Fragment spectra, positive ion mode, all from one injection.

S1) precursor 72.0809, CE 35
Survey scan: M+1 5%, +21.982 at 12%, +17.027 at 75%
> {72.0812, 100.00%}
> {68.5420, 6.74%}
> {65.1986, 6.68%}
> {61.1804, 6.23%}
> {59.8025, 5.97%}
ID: Composition C4H10N+; not identified further. May be an in-source fragment. RT = 9.8 min

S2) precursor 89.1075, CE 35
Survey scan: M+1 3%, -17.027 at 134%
> {72.0812, 100.00%} (C4H10N+ loss of NH3)
ID: Ion C4H13N2+, likely [M+H]+ of C4H12N2; structure open. This scan alone may not settle the call. RT = 9.8 min.
Chance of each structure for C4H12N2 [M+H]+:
Putrescine, NCCCCN (0.30)
1,1-Dimethylethylenediamine, CN(C)CCN (0.04)
N-Ethylethylenediamine, CCNCCN (0.03)
something else (0.63)

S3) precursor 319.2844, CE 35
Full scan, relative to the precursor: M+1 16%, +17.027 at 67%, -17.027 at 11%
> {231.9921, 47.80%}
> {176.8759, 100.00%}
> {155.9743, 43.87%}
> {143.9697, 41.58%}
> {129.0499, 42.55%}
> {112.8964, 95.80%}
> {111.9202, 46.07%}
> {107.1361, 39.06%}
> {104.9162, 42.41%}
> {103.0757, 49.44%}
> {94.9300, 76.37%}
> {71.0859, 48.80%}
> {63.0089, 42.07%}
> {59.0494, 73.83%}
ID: Best ion formula, uncertain: C18H39O4+. Another ion of the same compound would help confirm this. Much of the strong signal is not assigned to this ion. RT = 9.9 min

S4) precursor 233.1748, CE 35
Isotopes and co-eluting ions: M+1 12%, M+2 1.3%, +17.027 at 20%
> {231.0765, 8.70%}
> {181.0235, 7.98%}
> {126.9451, 8.29%}
> {122.8480, 8.45%}
> {113.9996, 8.42%}
> {107.0380, 7.77%}
> {59.0495, 42.58%} (C3H7O+)
> {57.0339, 100.00%} (C3H5O+)
ID: Best ion formula, uncertain: C12H25O4+. RT = 9.9 min.
Chance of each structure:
Tetrapropylene glycol, CC(O)COC(C)COC(C)COC(C)CO as [M+H-H2O]+ (0.04)
3-[3-(3-prop-2-enoxypropoxy)propoxy]propan-1-ol, C=CCOCCCOCCCOCCCO as [M+H]+ (0.04)
CC=COC(C)COCC(C)OCC(C)O as [M+H]+ (in silico) (0.03)
something else (0.89)

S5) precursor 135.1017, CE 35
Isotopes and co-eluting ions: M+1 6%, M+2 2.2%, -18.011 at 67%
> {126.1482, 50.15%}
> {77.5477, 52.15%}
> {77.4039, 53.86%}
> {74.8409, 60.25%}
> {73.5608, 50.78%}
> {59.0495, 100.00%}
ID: Composition C6H15O3+; not identified further. This scan alone may not settle the call. Much of the strong signal is not assigned to this ion. RT = 9.9 min

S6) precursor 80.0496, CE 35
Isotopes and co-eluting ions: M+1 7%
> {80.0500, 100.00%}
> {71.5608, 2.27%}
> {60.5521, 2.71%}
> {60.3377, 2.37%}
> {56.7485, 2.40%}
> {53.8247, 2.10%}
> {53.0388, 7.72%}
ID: Composition C5H6N+; not identified further. This scan alone may not settle the call. RT = 9.9 min

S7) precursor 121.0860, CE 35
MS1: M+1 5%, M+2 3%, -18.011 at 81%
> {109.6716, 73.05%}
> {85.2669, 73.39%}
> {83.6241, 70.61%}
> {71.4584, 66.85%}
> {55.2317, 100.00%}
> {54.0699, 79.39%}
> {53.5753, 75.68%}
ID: Composition C5H13O3+; not identified further. This scan alone may not settle the call. Much of the strong signal is not assigned to this ion. RT = 9.9 min

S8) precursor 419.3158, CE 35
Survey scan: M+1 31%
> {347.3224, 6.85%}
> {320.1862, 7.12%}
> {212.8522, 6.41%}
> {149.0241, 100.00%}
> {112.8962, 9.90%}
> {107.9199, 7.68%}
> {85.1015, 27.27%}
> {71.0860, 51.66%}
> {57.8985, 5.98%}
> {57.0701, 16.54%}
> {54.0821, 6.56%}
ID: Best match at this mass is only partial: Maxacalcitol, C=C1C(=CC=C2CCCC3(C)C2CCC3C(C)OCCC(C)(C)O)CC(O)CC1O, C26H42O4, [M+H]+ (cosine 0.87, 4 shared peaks). Ranked ion formulas (unconfirmed): C26H43O4+, score 0.75. If right, neutral C26H42O4, [M+H]+. If C26H43O4+: peaks explained: 149.0241 C8H5O3+, 85.1015 C6H13+, 71.0860 C5H11+, 57.0701 C4H9+. RT = 9.9 min

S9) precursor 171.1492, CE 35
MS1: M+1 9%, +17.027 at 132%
> {171.1500, 46.61%} (C9H19N2O+ (precursor))
> {116.1111, 17.21%}
> {112.8961, 24.41%}
> {99.9723, 17.96%}
> {94.9300, 20.28%}
> {89.0714, 35.67%} (C3H9N2O+ loss of C6H10)
> {83.0859, 25.02%} (C6H11+ loss of C3H8N2O)
> {72.0449, 100.00%} (C3H6NO+ loss of C6H13N)
> {68.9413, 19.56%}
> {68.9393, 17.48%}
> {64.0349, 16.39%}
> {55.0605, 18.52%}
> {55.0546, 28.96%} (C4H7+)
ID: Tentatively 3-Cyclohexyl-1,1-dimethylurea, CN(C)C(=O)NC1CCCCC1 (C9H18N2O, [M+H]+). This scan alone may not settle the call. RT = 9.9 min.
Chance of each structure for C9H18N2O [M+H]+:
3-Cyclohexyl-1,1-dimethylurea, CN(C)C(=O)NC1CCCCC1 (0.51)
N,N,4,4,6-pentamethyl-5,6-dihydro-1,3-oxazin-2-amine, CC1CC(C)(C)N=C(N(C)C)O1 (0.06)
something else (0.43)

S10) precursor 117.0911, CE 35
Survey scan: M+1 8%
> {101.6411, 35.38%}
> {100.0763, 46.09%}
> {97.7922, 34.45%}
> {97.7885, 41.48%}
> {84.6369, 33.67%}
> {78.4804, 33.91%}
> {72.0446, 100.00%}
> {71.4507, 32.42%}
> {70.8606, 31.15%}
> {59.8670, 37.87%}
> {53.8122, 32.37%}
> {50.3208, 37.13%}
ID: Ion C6H13O2+, likely [M+H]+ of C6H12O2; structure open. Much of the strong signal is not assigned to this ion. RT = 9.9 min

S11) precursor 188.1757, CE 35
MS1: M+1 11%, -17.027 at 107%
> {179.2121, 6.57%}
> {171.1495, 12.79%} (C9H19N2O+ loss of NH3)
> {134.8365, 7.73%}
> {114.8937, 10.44%}
> {112.8963, 13.20%}
> {102.9857, 7.81%}
> {100.0763, 60.69%} (C5H10NO+ loss of C4H12N2)
> {93.1311, 6.14%}
> {78.1040, 7.98%}
> {72.0812, 100.00%} (C4H10N+)
> {61.0546, 6.99%}
ID: [M+H]+ of C9H21N3O; a weak lead is N8-Acetylspermidine, CC(=O)NCCCCNCCCN or something close to it. This scan alone may not settle the call. RT = 9.9 min.
Chance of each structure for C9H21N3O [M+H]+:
N1-Acetylspermidine, CC(=O)NCCCNCCCCN (0.30)
N8-Acetylspermidine, CC(=O)NCCCCNCCCN (0.06)
something else (0.64)

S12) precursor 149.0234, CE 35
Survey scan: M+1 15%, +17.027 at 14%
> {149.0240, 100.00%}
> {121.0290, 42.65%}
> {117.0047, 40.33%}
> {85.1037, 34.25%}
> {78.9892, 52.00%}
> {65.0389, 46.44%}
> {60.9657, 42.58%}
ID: Best ion formula, uncertain: C8H5O3+. May be an in-source fragment. RT = 9.9 min

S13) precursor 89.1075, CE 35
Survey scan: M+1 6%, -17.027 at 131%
> {72.0812, 100.00%} (C4H10N+ loss of NH3)
ID: Likely Putrescine, NCCCCN (C4H12N2, [M+H]+). This scan alone may not settle the call. RT = 9.9 min.
Chance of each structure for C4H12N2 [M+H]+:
Putrescine, NCCCCN (0.85)
something else (0.15)

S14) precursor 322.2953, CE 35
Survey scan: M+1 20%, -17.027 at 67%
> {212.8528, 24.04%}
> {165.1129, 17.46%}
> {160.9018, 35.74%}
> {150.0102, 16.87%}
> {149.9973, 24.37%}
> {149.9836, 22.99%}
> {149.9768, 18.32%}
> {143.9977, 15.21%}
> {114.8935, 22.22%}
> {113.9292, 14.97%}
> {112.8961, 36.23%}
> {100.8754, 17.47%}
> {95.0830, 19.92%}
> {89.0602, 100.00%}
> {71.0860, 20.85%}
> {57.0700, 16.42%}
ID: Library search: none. Formula: undetermined. RT = 9.9 min

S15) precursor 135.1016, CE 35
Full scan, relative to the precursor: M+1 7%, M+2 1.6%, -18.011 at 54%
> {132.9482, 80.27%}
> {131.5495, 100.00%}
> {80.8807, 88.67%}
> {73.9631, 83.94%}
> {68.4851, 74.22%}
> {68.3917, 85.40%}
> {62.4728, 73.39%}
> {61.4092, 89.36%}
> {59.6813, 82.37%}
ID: Best ion formula, uncertain: C6H15O3+. Much of the strong signal is not assigned to this ion. RT = 10.0 min

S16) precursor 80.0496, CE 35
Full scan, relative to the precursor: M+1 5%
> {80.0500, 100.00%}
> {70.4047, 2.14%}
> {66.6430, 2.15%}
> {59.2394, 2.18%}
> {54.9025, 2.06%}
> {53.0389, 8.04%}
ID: Composition C5H6N+; not identified further. RT = 10.0 min

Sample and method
Source: Vibrio cholerae
MS platform: Thermo Fusion Orbitrap
Material: bacterial cells
Method: hilic pos
Strain: N16961 background
Sample: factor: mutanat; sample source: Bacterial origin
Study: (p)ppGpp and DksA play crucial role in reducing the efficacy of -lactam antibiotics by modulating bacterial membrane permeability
